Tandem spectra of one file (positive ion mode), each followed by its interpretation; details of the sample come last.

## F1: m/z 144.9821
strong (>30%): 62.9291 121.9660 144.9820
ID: Likely inorganic or metal-containing ion. (p = 0.80). Retention time: 28.3 min. Energy setting: 25.

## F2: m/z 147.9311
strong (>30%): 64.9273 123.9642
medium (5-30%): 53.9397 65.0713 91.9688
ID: Likely inorganic or metal-containing ion. (p = 0.65). Retention time: 28.0 min. Energy setting: 25.

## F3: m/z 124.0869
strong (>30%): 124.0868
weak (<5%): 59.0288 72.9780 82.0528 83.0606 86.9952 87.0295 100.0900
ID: Ion formula probably C6H10N3+. Retention time: 27.6 min. Energy setting: 25.

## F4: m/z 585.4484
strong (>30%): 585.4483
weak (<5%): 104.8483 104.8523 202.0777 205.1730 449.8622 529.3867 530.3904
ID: Composition C35H62NaO5+; not identified further. This ion alone may not settle the call. Retention time: 28.5 min. Energy setting: 25.

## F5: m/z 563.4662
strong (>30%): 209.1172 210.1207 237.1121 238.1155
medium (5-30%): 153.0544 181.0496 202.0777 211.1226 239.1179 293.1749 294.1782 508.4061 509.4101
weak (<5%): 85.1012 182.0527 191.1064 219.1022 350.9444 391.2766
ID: Ion formula probably C35H63O5+. This ion alone may not settle the call. (p = 0.89). Retention time: 27.8 min. Energy setting: 25.
Peaks: 153.0544: C8H9O3+ | 181.0496: C9H9O4+ | 191.1064: C12H15O2+ | 209.1172: C12H17O3+ | 219.1022: C13H15O3+ | 237.1121: C13H17O4+ | 293.1749: C17H25O4+

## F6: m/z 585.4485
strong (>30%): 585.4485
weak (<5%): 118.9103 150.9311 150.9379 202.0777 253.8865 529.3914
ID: Composition C35H62NaO5+; not identified further. This ion alone may not settle the call. Retention time: 27.8 min. Energy setting: 25.

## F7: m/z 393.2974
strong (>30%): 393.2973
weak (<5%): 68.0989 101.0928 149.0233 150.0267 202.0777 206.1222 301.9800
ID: Ion formula probably C22H42NaO4+. A better scan would help confirm this. Retention time: 27.7 min. Energy setting: 25.

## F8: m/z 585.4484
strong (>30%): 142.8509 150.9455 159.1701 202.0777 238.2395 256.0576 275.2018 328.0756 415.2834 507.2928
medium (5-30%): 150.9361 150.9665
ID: Composition C35H62NaO5+; not identified further. This ion alone may not settle the call. Much of the strong signal is not assigned to this ion. Retention time: 27.8 min. Energy setting: 25.

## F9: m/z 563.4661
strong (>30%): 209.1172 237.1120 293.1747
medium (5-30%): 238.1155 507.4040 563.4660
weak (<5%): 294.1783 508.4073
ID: Ion formula probably C35H63O5+. (p = 0.52). Retention time: 28.2 min. Energy setting: 25.
Peaks: 209.1172: C12H17O3+ | 237.1120: C13H17O4+ | 293.1747: C17H25O4+ | 507.4040: C31H55O5+ (loss of C4H8) | 563.4660: C35H63O5+ precursor

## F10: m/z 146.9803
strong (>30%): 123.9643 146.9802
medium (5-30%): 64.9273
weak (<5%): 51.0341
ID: Likely inorganic or metal-containing ion. A better scan would help confirm this. (p = 0.78). Retention time: 28.7 min. Energy setting: 25.

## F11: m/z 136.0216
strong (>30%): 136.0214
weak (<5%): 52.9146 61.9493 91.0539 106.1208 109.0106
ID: Composition C7H6NS+; not identified further. Retention time: 27.7 min. Energy setting: 25.

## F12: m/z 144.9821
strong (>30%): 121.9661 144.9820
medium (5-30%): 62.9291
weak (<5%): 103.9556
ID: Likely inorganic or metal-containing ion. (p = 0.80). Retention time: 27.8 min. Energy setting: 25.

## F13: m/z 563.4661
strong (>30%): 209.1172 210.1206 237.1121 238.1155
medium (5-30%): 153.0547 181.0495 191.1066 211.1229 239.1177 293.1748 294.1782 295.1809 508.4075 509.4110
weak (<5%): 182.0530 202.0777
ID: Ion formula probably C35H63O5+. The call may need more than this one scan. (p = 0.73). Retention time: 28.2 min. Energy setting: 25.
Peaks: 153.0547: C8H9O3+ | 181.0495: C9H9O4+ | 191.1066: C12H15O2+ | 209.1172: C12H17O3+ | 237.1121: C13H17O4+ | 293.1748: C17H25O4+

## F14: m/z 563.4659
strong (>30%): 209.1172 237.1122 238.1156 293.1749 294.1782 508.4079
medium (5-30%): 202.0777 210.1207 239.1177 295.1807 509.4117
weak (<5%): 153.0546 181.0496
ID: Ion formula probably C35H63O5+. This ion alone may not settle the call. Retention time: 28.5 min. Energy setting: 25.

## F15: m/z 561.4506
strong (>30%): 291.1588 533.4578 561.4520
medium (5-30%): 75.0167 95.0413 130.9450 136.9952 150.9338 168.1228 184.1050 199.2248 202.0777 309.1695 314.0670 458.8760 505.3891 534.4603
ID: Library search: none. Formula: undetermined. Neutral losses: CO to 533.4578, C4H8 to 505.3891. Retention time: 27.8 min. Energy setting: 25.

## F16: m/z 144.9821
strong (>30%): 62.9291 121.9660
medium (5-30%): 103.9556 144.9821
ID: Likely inorganic or metal-containing ion. (p = 0.80). Retention time: 28.0 min. Energy setting: 25.

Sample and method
Organism: Homo sapiens
Instrument: Thermo Fisher Scientific Orbitrap Fusion
Study design: The study asks whether maternal vitamin D status relates to neuroactive metabolites in breast milk and in the stool of breastfed infants. Three mother-infant dyads with sufficient and three with deficient maternal serum vitamin D were compared by untargeted LC-MS/MS of milk and stool.
Extract: methanol
Material: breast milk
Clinical group: maternal vitamin D sufficient (25-D >45 ng/mL)
Sample: sample source: Maternal Breast Milk MS Ionization; chromatography: Reversed phase; Phenomenex Luna C18 (100 mm x 1 mm, 3-micron, 100 angstrom Pore)
Title: Maternal Vitamin D Status Influences Neuroactive Metabolites in Breast Milk and Shapes the Infant Gut Metabolome
